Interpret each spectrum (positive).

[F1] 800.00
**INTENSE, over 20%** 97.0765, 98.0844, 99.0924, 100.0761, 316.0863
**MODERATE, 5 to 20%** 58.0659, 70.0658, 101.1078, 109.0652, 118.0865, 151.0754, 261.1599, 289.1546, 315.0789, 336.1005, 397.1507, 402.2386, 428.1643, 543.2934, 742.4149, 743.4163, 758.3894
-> Small ions: 118.0865 C5H12NO2+, 109.0652 C7H9O+, 101.1078 C5H13N2+, 100.0761 C5H10NO+, 99.0924 C5H11N2+, 97.0765 C5H9N2+, 70.0658 C4H8N+. Possible markers: 70.0658 (proline immonium). Retention time: 7.6 min.

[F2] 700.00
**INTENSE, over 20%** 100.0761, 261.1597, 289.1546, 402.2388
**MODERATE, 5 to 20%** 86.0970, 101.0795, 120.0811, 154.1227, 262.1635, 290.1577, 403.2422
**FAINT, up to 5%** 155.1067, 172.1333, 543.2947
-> Small ions: 154.1227 C9H16NO+, 120.0811 C8H10N+, 100.0761 C5H10NO+, 86.0970 C5H12N+. Retention time: 7.6 min.

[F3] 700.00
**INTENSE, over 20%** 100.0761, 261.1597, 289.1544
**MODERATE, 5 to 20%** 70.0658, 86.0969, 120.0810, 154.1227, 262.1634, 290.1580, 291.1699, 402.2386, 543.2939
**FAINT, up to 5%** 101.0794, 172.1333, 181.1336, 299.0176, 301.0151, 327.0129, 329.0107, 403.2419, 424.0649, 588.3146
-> Small ions: 154.1227 C9H16NO+, 120.0810 C8H10N+, 100.0761 C5H10NO+, 86.0969 C5H12N+, 70.0658 C4H8N+. Retention time: 7.7 min.

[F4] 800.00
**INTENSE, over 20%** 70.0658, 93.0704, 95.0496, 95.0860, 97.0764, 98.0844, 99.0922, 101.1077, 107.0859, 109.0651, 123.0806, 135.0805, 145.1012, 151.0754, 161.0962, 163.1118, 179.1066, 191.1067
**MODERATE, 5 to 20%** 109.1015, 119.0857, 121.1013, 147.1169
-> Small ions: 163.1118 C11H15O+, 147.1169 C11H15+, 145.1012 C11H13+, 135.0805 C9H11O+, 123.0806 C8H11O+, 121.1013 C9H13+, 119.0857 C9H11+, 109.1015 C8H13+, 109.0651 C7H9O+, 107.0859 C8H11+, 101.1077 C5H13N2+, 99.0922 C5H11N2+, 97.0764 C5H9N2+, 95.0860 C7H11+, 95.0496 C6H7O+, 93.0704 C7H9+, 70.0658 C4H8N+. Possible markers: 70.0658 (proline immonium). Retention time: 7.7 min.

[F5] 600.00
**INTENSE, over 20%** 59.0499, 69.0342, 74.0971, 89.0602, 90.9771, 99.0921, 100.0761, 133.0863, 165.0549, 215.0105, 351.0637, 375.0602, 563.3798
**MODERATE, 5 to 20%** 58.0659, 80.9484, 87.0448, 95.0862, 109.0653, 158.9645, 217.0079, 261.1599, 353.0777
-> Small ions: 133.0863 C6H13O3+, 109.0653 C7H9O+, 100.0761 C5H10NO+, 99.0921 C5H11N2+, 95.0862 C7H11+, 89.0602 C4H9O2+, 74.0971 C4H12N+, 69.0342 C4H5O+. Possible markers: 133.0863 (polyethylene glycol unit), 89.0602 (polyethylene glycol unit). Retention time: 7.7 min.

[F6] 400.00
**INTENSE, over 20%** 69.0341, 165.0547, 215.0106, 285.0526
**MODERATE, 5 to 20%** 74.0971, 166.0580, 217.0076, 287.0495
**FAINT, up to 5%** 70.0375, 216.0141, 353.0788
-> Small ions: 74.0971 C4H12N+, 69.0341 C4H5O+. Retention time: 7.7 min.

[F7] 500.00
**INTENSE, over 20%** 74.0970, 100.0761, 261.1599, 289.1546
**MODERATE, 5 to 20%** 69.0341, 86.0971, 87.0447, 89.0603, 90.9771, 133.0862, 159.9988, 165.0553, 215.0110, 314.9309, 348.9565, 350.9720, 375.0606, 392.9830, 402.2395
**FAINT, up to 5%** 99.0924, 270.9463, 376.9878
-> Small ions: 133.0862 C6H13O3+, 100.0761 C5H10NO+, 89.0603 C4H9O2+, 87.0447 C4H7O2+, 86.0971 C5H12N+, 74.0970 C4H12N+, 69.0341 C4H5O+. Possible markers: 89.0603 (polyethylene glycol unit). Retention time: 7.6 min.

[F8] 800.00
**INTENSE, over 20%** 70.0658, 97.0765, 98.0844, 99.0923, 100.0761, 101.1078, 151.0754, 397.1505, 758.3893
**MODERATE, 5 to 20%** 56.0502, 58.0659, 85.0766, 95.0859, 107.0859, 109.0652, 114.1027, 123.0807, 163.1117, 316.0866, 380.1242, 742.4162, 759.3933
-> Small ions: 163.1117 C11H15O+, 123.0807 C8H11O+, 114.1027 C5H12N3+, 109.0652 C7H9O+, 107.0859 C8H11+, 101.1078 C5H13N2+, 100.0761 C5H10NO+, 99.0923 C5H11N2+, 97.0765 C5H9N2+, 95.0859 C7H11+, 85.0766 C4H9N2+, 70.0658 C4H8N+. Possible markers: 70.0658 (proline immonium). Retention time: 7.6 min.

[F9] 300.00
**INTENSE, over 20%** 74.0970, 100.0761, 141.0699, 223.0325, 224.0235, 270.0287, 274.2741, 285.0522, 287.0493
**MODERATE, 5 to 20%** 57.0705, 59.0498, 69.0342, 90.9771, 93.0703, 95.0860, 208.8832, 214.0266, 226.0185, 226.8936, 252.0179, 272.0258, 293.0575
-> Small ions: 95.0860 C7H11+, 93.0703 C7H9+, 74.0970 C4H12N+. Retention time: 7.7 min.

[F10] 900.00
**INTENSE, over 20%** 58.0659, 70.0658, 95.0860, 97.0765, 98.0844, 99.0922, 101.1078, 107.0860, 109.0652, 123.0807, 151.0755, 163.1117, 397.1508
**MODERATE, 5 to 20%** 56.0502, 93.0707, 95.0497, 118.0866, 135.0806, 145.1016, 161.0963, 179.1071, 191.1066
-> Small ions: 163.1117 C11H15O+, 145.1016 C11H13+, 135.0806 C9H11O+, 123.0807 C8H11O+, 118.0866 C5H12NO2+, 109.0652 C7H9O+, 107.0860 C8H11+, 101.1078 C5H13N2+, 99.0922 C5H11N2+, 97.0765 C5H9N2+, 95.0860 C7H11+, 95.0497 C6H7O+, 70.0658 C4H8N+. Possible markers: 70.0658 (proline immonium). Retention time: 7.7 min.

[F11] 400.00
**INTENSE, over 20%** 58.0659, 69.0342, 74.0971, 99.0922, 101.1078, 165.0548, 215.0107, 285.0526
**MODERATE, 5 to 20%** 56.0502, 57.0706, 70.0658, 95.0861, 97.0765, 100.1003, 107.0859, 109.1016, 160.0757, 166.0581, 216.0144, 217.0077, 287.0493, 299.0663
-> Small ions: 109.1016 C8H13+, 107.0859 C8H11+, 101.1078 C5H13N2+, 99.0922 C5H11N2+, 97.0765 C5H9N2+, 95.0861 C7H11+, 74.0971 C4H12N+, 70.0658 C4H8N+, 69.0342 C4H5O+. Retention time: 7.7 min.

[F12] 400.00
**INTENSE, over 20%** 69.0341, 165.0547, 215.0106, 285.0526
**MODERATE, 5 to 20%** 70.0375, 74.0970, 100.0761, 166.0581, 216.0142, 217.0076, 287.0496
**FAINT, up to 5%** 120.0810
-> Small ions: 100.0761 C5H10NO+, 74.0970 C4H12N+, 69.0341 C4H5O+. Retention time: 7.6 min.

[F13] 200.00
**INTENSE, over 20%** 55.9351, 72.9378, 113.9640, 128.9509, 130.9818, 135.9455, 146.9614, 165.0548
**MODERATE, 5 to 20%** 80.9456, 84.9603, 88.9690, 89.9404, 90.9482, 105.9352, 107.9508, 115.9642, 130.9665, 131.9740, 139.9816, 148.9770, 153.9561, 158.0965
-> Reads as inorganic or metal-containing ion. Retention time: 7.7 min.

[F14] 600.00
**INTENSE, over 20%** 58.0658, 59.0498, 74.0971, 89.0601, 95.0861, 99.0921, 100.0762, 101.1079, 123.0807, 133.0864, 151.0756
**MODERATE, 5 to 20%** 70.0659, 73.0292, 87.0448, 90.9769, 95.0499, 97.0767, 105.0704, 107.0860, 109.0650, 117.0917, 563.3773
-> Small ions: 151.0756 C9H11O2+, 133.0864 C6H13O3+, 123.0807 C8H11O+, 117.0917 C6H13O2+, 109.0650 C7H9O+, 107.0860 C8H11+, 105.0704 C8H9+, 101.1079 C5H13N2+, 100.0762 C5H10NO+, 99.0921 C5H11N2+, 97.0767 C5H9N2+, 95.0861 C7H11+, 95.0499 C6H7O+, 89.0601 C4H9O2+, 87.0448 C4H7O2+, 74.0971 C4H12N+, 59.0498 C3H7O+. Possible markers: 133.0864 (polyethylene glycol unit), 89.0601 (polyethylene glycol unit). Retention time: 7.7 min.

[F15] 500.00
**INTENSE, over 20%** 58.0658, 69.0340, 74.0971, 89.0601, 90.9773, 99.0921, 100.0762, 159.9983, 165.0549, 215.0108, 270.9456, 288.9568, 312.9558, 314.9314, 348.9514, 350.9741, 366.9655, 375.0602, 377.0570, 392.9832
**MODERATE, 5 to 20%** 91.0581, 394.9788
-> Small ions: 100.0762 C5H10NO+, 99.0921 C5H11N2+, 89.0601 C4H9O2+, 74.0971 C4H12N+, 69.0340 C4H5O+. Possible markers: 89.0601 (polyethylene glycol unit). Retention time: 7.7 min.

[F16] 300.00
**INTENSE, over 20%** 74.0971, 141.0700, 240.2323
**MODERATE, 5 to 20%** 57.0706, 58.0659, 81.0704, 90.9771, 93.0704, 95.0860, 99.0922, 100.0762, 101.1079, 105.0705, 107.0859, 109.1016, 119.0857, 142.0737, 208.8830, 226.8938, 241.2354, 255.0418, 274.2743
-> Small ions: 99.0922 C5H11N2+, 95.0860 C7H11+, 93.0704 C7H9+, 81.0704 C6H9+, 74.0971 C4H12N+. Retention time: 7.7 min.

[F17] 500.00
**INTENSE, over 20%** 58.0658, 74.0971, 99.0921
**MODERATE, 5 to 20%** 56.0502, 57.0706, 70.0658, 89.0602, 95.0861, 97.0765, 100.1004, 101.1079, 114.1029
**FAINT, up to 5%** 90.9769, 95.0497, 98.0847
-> Small ions: 114.1029 C5H12N3+, 101.1079 C5H13N2+, 99.0921 C5H11N2+, 97.0765 C5H9N2+, 95.0861 C7H11+, 89.0602 C4H9O2+, 74.0971 C4H12N+, 70.0658 C4H8N+. Retention time: 7.7 min.

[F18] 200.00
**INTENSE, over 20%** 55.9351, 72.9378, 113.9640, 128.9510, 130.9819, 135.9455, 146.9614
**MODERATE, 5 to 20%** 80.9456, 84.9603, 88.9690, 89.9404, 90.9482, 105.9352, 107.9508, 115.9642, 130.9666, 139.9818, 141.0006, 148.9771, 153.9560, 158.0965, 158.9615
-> Reads as inorganic or metal-containing ion. Retention time: 7.7 min.

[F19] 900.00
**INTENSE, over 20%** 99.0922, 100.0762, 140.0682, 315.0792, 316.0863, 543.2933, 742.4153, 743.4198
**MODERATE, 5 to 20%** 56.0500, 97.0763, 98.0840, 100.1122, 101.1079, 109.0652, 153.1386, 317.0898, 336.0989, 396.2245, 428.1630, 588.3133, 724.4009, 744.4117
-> Small ions: 153.1386 C9H17N2+, 109.0652 C7H9O+, 101.1079 C5H13N2+, 100.1122 C6H14N+, 100.0762 C5H10NO+, 99.0922 C5H11N2+, 97.0763 C5H9N2+, 56.0500 C3H6N+. Retention time: 7.6 min.

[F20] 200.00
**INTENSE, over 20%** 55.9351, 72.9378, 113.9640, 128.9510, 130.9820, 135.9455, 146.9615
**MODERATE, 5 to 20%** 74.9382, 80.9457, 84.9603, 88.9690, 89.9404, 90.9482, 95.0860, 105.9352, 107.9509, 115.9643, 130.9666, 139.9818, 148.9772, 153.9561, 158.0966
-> Reads as inorganic or metal-containing ion. Retention time: 7.6 min.

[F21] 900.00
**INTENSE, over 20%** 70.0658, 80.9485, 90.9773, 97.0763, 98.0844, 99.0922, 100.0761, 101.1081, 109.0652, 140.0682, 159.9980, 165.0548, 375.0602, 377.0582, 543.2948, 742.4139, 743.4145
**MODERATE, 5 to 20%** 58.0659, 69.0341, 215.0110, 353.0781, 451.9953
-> Small ions: 109.0652 C7H9O+, 100.0761 C5H10NO+, 99.0922 C5H11N2+, 97.0763 C5H9N2+, 69.0341 C4H5O+. Retention time: 7.6 min.

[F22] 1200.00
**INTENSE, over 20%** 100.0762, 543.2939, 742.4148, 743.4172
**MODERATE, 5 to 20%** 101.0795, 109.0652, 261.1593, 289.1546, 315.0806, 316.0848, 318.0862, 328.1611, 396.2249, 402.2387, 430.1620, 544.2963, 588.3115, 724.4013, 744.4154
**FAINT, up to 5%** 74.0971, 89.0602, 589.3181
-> Small ions: 109.0652 C7H9O+, 100.0762 C5H10NO+. Retention time: 7.6 min.

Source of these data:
Mass spectrometer: Q Exactive HF
Preparation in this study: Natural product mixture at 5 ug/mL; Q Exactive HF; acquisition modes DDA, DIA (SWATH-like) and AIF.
This injection: run type: standard; material: mixture of natural product standards; method: data-independent acquisition (DIA/SWATH), Q Exactive HF; dose: 5 ug/mL
Dataset: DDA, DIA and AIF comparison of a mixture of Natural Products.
